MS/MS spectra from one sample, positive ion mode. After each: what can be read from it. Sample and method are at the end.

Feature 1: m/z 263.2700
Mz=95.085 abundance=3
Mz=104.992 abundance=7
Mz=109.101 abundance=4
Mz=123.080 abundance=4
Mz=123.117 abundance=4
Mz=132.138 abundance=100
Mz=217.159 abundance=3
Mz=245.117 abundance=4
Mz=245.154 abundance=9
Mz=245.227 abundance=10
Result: Best ion formula, uncertain: C14H35N2O2+. tR 9.0 min.
Peaks:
  132.138: C7H18NO+

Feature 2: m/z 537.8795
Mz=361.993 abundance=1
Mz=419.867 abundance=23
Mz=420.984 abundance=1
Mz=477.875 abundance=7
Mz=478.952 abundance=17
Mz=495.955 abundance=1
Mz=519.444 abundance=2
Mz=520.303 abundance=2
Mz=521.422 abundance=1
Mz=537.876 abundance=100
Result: Likely inorganic or metal-containing ion. tR 9.0 min.

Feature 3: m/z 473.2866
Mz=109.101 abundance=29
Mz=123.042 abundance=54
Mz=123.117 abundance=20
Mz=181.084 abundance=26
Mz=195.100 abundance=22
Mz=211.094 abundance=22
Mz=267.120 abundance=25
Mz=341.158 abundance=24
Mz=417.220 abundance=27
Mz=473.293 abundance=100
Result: Best ion formula, uncertain: C26H42NaO6+. tR 8.6 min.
Peaks:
  109.101: C8H13+
  123.042: C5H8NaO2+
  123.117: C9H15+
  181.084: C8H14NaO3+
  195.100: C9H16NaO3+
  211.094: C9H16NaO4+
  267.120: C12H20NaO5+
  473.293: C26H42NaO6+ (precursor)

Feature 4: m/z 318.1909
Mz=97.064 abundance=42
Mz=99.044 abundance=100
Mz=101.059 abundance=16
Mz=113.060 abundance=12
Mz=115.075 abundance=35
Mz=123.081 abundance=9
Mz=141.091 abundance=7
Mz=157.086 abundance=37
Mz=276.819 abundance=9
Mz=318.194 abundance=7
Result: Likely formula C15H24O6 ([M+NH4]+, ion C15H28NO6+). tR 9.3 min.
Chance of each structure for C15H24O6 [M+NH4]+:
  CC=COC1C(C2COC(C)(C)O2)OC2OC(C)(C)OC21: 0.11
  not listed: 0.89
Peaks:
  97.064: C6H9O+
  99.044: C5H7O2+
  101.059: C5H9O2+
  113.060: C6H9O2+
  115.075: C6H11O2+
  123.081: C8H11O+
  141.091: C8H13O2+
  157.086: C8H13O3+
  318.194: C15H28NO6+ (precursor)

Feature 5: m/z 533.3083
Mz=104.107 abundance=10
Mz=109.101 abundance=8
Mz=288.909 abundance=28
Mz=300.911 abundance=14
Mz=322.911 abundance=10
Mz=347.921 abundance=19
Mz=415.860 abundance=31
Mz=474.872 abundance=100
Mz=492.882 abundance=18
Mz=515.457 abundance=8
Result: Best ion formula, uncertain: C28H46NaO8+. This scan alone may not settle the call. Some main peaks are unassigned, so the spectrum may be mixed. tR 8.8 min.

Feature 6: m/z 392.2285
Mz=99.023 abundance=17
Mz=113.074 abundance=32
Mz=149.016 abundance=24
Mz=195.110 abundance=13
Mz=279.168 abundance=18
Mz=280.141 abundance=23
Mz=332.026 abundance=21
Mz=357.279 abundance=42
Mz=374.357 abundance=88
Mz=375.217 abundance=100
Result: Best ion formula, uncertain: C18H34NO8+. This scan alone may not settle the call. tR 8.8 min.

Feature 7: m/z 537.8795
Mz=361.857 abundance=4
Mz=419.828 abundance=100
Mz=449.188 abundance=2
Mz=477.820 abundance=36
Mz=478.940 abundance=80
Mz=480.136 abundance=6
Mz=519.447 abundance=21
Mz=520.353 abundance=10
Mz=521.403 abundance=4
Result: Likely inorganic or metal-containing ion. tR 8.7 min.

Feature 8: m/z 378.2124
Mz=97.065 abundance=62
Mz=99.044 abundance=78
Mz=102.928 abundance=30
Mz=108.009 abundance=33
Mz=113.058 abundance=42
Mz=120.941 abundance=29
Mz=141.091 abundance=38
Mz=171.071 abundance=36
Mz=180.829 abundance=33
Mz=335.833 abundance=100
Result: Best ion formula, uncertain: C17H32NO8+. This scan alone may not settle the call. tR 8.7 min.

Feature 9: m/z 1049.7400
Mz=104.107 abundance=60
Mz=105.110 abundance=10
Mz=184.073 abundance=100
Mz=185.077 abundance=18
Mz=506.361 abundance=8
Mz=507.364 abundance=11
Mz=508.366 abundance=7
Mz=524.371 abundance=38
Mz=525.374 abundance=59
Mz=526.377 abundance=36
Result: The ion is C52H109N2O14P2+. The selected precursor is its M+2 isotope peak. tR 9.2 min.

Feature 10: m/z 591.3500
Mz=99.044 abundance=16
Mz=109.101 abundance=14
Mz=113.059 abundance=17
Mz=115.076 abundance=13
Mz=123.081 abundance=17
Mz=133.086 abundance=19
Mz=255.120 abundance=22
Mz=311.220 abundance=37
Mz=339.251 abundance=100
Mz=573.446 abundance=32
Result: Small ions: 133.086 C6H13O3+, 123.081 C8H11O+, 115.076 C6H11O2+, 109.101 C8H13+, 99.044 C5H7O2+. Possible markers: 133.086 (polyethylene glycol unit). tR 8.6 min.

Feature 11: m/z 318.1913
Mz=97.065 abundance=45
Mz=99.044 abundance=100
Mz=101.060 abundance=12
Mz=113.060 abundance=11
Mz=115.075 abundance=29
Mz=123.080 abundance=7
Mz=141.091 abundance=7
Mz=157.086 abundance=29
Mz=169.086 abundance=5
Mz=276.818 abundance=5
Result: Likely formula C15H24O6 ([M+NH4]+, ion C15H28NO6+). tR 8.8 min.
Chance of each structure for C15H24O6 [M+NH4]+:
  CC=COC1C(C2COC(C)(C)O2)OC2OC(C)(C)OC21: 0.11
  not listed: 0.89
Peaks:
  97.065: C6H9O+
  99.044: C5H7O2+
  101.060: C5H9O2+
  113.060: C6H9O2+
  115.075: C6H11O2+
  123.080: C8H11O+
  141.091: C8H13O2+
  157.086: C8H13O3+
  169.086: C9H13O3+

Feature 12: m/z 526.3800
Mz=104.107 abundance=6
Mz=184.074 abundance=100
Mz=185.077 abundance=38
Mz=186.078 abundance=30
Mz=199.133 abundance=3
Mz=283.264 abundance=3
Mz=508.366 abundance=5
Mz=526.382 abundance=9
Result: The ion is C26H55NO7P+. The selected precursor is its M+2 isotope peak. tR 8.8 min.

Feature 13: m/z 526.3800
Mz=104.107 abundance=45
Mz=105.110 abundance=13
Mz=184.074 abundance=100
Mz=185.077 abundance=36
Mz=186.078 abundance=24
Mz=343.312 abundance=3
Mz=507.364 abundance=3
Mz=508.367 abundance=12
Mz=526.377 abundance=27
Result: Best ion formula, uncertain: C26H55NO7P+. The selected precursor is its M+2 isotope peak. tR 9.1 min.

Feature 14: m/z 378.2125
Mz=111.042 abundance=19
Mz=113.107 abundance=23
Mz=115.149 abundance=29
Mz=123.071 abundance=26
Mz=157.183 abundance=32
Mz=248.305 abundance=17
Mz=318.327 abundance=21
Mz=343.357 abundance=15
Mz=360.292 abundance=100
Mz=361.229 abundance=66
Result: Small ions: 115.149 C8H19+, 113.107 C6H13N2+. tR 9.1 min.

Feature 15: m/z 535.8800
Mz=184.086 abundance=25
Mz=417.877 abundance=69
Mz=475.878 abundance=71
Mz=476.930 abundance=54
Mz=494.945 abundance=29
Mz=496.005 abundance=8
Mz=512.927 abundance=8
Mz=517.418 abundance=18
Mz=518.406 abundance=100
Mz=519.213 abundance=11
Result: Likely inorganic or metal-containing ion. This scan alone may not settle the call. tR 8.6 min.

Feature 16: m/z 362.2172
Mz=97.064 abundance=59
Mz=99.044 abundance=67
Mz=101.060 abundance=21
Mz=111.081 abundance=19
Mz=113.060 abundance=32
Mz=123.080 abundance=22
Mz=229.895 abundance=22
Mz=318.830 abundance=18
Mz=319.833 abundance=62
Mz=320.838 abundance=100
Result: The ion is C17H32NO7+. This scan alone may not settle the call. tR 8.6 min.

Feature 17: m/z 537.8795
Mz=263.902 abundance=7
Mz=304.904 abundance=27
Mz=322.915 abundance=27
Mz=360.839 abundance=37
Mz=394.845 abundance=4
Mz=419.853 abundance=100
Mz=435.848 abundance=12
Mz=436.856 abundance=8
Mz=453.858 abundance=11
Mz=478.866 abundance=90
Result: Likely inorganic or metal-containing ion. tR 9.0 min.

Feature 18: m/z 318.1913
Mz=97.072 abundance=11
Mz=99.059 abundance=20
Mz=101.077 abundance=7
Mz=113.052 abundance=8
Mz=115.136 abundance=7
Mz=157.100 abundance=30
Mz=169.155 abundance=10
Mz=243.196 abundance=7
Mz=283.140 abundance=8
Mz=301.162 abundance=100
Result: Best ion formula, uncertain: C15H28NO6+. This scan alone may not settle the call. tR 8.8 min.

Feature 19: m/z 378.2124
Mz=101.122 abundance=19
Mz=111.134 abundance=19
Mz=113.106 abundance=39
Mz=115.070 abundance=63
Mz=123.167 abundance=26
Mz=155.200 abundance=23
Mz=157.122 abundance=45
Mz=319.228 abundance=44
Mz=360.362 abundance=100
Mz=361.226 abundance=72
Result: Best ion formula, uncertain: C17H32NO8+. This scan alone may not settle the call. tR 8.5 min.

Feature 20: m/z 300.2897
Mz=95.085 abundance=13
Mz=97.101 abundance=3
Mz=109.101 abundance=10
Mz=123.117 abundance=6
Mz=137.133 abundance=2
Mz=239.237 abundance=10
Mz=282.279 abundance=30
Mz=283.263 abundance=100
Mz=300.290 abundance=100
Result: [M+H]+ of C18H37NO2; probably Palmitoylethanolamide, CCCCCCCCCCCCCCCC(=O)NCCO or a near isomer. tR 8.9 min.
Chance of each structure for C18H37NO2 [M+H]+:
  Palmitoylethanolamide, CCCCCCCCCCCCCCCC(=O)NCCO: 0.75
  2-aminoethyl hexadecanoate, CCCCCCCCCCCCCCCC(=O)OCCN: 0.04
  not listed: 0.21
Peaks:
  95.085: C7H11+
  109.101: C8H13+
  123.117: C9H15+
  239.237: C16H31O+ (C2H7NO lost)
  282.279: C18H36NO+ (H2O lost)
  283.263: C18H35O2+ (NH3 lost)
  300.290: C18H38NO2+ (precursor)

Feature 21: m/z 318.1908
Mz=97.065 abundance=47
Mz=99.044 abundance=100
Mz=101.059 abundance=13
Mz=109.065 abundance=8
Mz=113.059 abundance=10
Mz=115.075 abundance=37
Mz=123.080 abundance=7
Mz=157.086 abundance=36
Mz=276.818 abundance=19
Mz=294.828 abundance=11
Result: Likely formula C15H24O6 ([M+NH4]+, ion C15H28NO6+). tR 8.6 min.
Chance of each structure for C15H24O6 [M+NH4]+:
  CC=COC1C(C2COC(C)(C)O2)OC2OC(C)(C)OC21: 0.11
  not listed: 0.89
Peaks:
  97.065: C6H9O+
  99.044: C5H7O2+
  101.059: C5H9O2+
  109.065: C7H9O+
  113.059: C6H9O2+
  115.075: C6H11O2+
  123.080: C8H11O+
  157.086: C8H13O3+

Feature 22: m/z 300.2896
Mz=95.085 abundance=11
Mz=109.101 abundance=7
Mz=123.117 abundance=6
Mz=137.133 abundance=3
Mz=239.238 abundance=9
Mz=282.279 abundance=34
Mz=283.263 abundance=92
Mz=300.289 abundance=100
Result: [M+H]+ of C18H37NO2; probably Palmitoylethanolamide, CCCCCCCCCCCCCCCC(=O)NCCO or a near isomer. tR 9.1 min.
Chance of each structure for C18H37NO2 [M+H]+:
  Palmitoylethanolamide, CCCCCCCCCCCCCCCC(=O)NCCO: 0.74
  2-aminoethyl hexadecanoate, CCCCCCCCCCCCCCCC(=O)OCCN: 0.04
  not listed: 0.22
Peaks:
  95.085: C7H11+
  109.101: C8H13+
  123.117: C9H15+
  239.238: C16H31O+ (C2H7NO lost)
  282.279: C18H36NO+ (H2O lost)
  283.263: C18H35O2+ (NH3 lost)
  300.289: C18H38NO2+ (precursor)

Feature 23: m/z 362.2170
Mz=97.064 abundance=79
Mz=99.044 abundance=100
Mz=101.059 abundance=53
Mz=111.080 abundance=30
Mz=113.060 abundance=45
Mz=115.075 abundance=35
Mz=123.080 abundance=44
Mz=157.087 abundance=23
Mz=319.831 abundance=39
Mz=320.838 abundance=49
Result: Likely formula C17H28O7 ([M+NH4]+, ion C17H32NO7+). This scan alone may not settle the call. tR 9.3 min.
Peaks:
  97.064: C6H9O+
  99.044: C5H7O2+
  101.059: C5H9O2+
  111.080: C7H11O+
  113.060: C6H9O2+
  115.075: C6H11O2+
  123.080: C8H11O+

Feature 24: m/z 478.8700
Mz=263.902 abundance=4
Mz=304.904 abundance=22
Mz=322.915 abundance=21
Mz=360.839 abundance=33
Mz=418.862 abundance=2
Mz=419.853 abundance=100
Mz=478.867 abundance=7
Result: Likely inorganic or metal-containing ion. tR 8.6 min.

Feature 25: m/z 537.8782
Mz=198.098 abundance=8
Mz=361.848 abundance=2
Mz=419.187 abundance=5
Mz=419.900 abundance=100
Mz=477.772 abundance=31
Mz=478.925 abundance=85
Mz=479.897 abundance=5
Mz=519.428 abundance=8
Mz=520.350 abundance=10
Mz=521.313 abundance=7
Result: Likely inorganic or metal-containing ion. tR 9.2 min.

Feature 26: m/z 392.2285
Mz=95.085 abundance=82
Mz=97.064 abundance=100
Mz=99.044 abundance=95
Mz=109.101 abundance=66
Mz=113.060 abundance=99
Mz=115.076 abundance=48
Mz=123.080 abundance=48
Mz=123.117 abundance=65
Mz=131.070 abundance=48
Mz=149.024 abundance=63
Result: Best ion formula, uncertain: C18H34NO8+. This scan alone may not settle the call. tR 8.8 min.
Peaks:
  95.085: C7H11+
  97.064: C6H9O+
  99.044: C5H7O2+
  109.101: C8H13+
  113.060: C6H9O2+
  115.076: C6H11O2+
  123.080: C8H11O+
  123.117: C9H15+
  131.070: C6H11O3+
  149.024: C8H5O3+

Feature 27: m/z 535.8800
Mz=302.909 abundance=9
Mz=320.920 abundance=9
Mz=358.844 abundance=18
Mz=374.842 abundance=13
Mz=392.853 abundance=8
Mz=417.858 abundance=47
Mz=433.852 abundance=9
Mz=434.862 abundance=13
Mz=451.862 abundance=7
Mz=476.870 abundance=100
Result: Likely inorganic or metal-containing ion. tR 8.5 min.

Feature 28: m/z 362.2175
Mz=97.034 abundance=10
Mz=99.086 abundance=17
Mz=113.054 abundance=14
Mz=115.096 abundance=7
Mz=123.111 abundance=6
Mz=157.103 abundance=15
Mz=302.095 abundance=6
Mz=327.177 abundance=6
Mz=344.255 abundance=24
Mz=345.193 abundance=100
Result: The ion is C17H32NO7+. This scan alone may not settle the call. tR 9.1 min.

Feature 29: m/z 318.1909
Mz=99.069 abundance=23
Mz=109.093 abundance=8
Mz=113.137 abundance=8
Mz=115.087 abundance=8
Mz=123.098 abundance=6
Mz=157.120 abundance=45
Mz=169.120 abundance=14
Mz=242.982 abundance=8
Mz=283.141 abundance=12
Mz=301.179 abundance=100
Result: Best ion formula, uncertain: C15H28NO6+. This scan alone may not settle the call. Some main peaks are unassigned, so the spectrum may be mixed. tR 9.3 min.

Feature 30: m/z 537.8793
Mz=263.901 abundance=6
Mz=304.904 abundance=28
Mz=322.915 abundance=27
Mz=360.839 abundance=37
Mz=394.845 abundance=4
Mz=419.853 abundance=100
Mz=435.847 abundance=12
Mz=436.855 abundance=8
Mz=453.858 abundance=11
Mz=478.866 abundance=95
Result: Likely inorganic or metal-containing ion. tR 8.8 min.

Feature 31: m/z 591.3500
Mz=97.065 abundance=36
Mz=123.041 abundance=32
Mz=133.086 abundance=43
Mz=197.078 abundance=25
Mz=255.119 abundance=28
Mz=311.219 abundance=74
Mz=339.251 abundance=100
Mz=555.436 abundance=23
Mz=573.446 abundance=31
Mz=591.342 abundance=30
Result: Small ions: 133.086 C6H13O3+, 97.065 C6H9O+. Possible markers: 133.086 (polyethylene glycol unit). Ranked ion formulas (unconfirmed): C31H52NaO9+ 0.19. tR 8.9 min.

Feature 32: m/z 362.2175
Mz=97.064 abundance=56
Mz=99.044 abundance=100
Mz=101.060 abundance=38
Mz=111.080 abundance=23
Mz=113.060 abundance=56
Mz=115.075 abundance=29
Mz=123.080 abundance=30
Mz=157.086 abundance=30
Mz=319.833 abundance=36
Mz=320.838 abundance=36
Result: Likely formula C17H28O7 ([M+NH4]+, ion C17H32NO7+). This scan alone may not settle the call. tR 9.1 min.
Peaks:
  97.064: C6H9O+
  99.044: C5H7O2+
  101.060: C5H9O2+
  111.080: C7H11O+
  113.060: C6H9O2+
  115.075: C6H11O2+
  123.080: C8H11O+
  157.086: C8H13O3+

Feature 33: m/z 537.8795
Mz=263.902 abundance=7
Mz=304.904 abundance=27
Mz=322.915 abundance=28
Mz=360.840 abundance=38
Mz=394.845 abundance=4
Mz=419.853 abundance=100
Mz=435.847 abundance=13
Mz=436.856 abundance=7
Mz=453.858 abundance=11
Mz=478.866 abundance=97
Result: Likely inorganic or metal-containing ion. tR 8.7 min.

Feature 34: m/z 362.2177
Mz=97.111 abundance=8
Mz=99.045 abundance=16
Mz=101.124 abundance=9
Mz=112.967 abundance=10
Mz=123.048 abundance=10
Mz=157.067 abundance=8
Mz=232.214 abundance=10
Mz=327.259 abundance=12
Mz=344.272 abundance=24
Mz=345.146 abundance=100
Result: Best ion formula, uncertain: C17H32NO7+. This scan alone may not settle the call. tR 8.7 min.

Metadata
Acquired on: LTQ Velos ETD
Method: LC-MS/MS lipidomics positive mode
Run type: pooled QC
Dataset: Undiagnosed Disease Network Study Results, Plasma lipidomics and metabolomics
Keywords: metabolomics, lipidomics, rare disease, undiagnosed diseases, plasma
